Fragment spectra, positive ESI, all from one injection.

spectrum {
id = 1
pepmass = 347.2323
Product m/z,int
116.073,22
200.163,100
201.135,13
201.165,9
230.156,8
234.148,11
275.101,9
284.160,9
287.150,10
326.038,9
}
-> Tentative formulas, best first: C20H31N2O3+ (47% of fragment height). It comes off at 4.9 min.

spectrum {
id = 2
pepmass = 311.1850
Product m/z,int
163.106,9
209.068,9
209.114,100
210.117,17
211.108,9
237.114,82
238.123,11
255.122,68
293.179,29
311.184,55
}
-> Mass differences fit C4H8 to 255.122. Ion formula probably C17H27O5+. This scan alone may not settle the call. It comes off at 4.9 min.

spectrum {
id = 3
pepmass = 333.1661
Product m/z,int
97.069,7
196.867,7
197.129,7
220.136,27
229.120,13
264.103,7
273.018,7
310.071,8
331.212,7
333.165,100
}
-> Ion formula probably C17H26NaO5+. Another ion of the same compound would help confirm this. It comes off at 4.9 min.

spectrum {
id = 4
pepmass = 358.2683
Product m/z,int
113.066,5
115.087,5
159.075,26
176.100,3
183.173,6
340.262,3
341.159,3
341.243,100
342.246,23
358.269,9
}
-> Mass differences fit NH3 to 341.243. Tentatively Citrulline-C12:0, CCCCCCCCCCCC(=O)NC(CCCNC(N)=O)C(=O)O or a related isomer (C18H35N3O4, [M+H]+). The candidate was generated in silico. It comes off at 4.9 min.
Possible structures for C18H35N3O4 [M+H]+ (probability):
  Citrulline-C12:0, CCCCCCCCCCCC(=O)NC(CCCNC(N)=O)C(=O)O (in silico), p=0.89
  not listed, p=0.11

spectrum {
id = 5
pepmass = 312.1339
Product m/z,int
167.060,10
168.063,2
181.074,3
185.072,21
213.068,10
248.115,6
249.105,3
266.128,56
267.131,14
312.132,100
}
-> Mass differences fit CH2O2 to 266.128. Tentatively CC(C)C(NC(=O)c1cc2c(cn1)[nH]c1ccccc12)C(=O)O (C17H17N3O3, [M+H]+). It comes off at 5.0 min.
Possible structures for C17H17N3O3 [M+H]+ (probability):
  CC(C)C(NC(=O)c1cc2c(cn1)[nH]c1ccccc12)C(=O)O, p=0.55
  CC(C)C(NC(=O)c1nccc2c1[nH]c1ccccc12)C(=O)O (in silico), p=0.05
  not listed, p=0.40

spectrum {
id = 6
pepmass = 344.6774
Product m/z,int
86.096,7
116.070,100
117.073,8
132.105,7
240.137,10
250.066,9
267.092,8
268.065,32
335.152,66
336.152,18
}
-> Small ions: 116.070 C5H10NO2+, 86.096 C5H12N+. It comes off at 5.0 min.

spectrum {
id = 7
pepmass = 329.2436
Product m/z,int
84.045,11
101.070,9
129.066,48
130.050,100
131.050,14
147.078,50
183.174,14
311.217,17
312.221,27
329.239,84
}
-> Likely 5-amino-2-(dodecanoylamino)-5-oxopentanoic acid, CCCCCCCCCCCC(=O)NC(CCC(N)=O)C(=O)O or a close isomer (C17H32N2O4, [M+H]+). It comes off at 5.0 min.
Possible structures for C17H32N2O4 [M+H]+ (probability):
  5-amino-2-(dodecanoylamino)-5-oxopentanoic acid, CCCCCCCCCCCC(=O)NC(CCC(N)=O)C(=O)O, p=0.34
  5-amino-4-(dodecanoylamino)-5-oxopentanoic acid, CCCCCCCCCCCC(=O)NC(CCC(=O)O)C(N)=O, p=0.13
  not listed, p=0.53

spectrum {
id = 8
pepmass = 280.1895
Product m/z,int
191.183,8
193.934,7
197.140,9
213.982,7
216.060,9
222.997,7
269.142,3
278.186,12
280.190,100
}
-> Ion formula probably C14H27NNaO3+. Another ion of the same compound would help confirm this. It comes off at 5.0 min.

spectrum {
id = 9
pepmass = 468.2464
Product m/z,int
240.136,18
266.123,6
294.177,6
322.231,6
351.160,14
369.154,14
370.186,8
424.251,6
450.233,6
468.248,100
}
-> Mass differences fit H2O to 450.233. It comes off at 5.0 min.

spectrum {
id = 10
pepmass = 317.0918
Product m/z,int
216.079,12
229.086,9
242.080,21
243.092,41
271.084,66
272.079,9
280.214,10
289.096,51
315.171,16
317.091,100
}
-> Mass differences fit CO to 289.096, C2H2O3 to 243.092. Ion formula probably C19H13N2O3+. It comes off at 5.1 min.

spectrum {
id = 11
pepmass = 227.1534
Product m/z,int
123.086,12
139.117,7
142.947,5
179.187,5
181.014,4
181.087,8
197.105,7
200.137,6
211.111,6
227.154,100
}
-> Ion formula probably C15H19N2+. This scan alone may not settle the call. It comes off at 5.1 min.

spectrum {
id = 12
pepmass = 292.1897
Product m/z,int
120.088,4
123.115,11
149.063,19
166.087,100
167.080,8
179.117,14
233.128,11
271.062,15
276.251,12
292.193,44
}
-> Likely formula C17H25NO3 ([M+H]+, ion C17H26NO3+). This scan alone may not settle the call. It comes off at 5.1 min.
Possible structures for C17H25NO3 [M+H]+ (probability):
  Phe-C8:0, CCCCCCCC(=O)NC(Cc1ccccc1)C(=O)O, p=0.23
  CC(C)CCCCC(=O)NC(Cc1ccccc1)C(=O)O (in silico), p=0.05
  CCC(C)CCCC(=O)NC(Cc1ccccc1)C(=O)O (in silico), p=0.03
  not listed, p=0.69

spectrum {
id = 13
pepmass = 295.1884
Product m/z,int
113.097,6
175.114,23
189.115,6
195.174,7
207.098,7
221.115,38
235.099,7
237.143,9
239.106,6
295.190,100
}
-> Composition C17H27O4+; not identified further. This scan alone may not settle the call. It comes off at 5.2 min.

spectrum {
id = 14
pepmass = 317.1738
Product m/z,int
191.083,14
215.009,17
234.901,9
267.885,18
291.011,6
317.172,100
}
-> Ion formula probably C17H26NaO4+. Another ion of the same compound would help confirm this. It comes off at 5.2 min.

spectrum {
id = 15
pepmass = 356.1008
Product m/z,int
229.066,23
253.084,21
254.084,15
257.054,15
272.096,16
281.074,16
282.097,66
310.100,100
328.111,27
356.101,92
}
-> Likely formula C21H13N3O3 ([M+H]+, ion C21H14N3O3+). This scan alone may not settle the call. It comes off at 5.2 min.
Possible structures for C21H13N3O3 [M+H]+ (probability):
  Pityriacitrin B, O=C(O)c1cc2c([nH]c3ccccc32)c(C(=O)c2c[nH]c3ccccc23)n1, p=0.38
  O=C(O)c1cc2c([nH]c3ccccc32)c(=O)c(-c2c[nH]c3ccccc23)n1, p=0.09
  not listed, p=0.53

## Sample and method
Organism or sample type: Staphylococcus epidermidis
Acquired on: maXis
Preparation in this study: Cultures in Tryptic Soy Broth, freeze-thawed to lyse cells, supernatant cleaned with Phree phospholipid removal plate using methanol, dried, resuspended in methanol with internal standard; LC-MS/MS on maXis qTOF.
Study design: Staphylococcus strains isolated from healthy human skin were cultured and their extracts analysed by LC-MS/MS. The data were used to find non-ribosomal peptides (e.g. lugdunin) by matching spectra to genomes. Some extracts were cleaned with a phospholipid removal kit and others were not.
This injection: setting: healthy human skin isolate; medium: Tryptic Soy Broth; material: bacterial culture supernatant extract; extract: methanol
Study: Staphylococcus healthy skin isolates
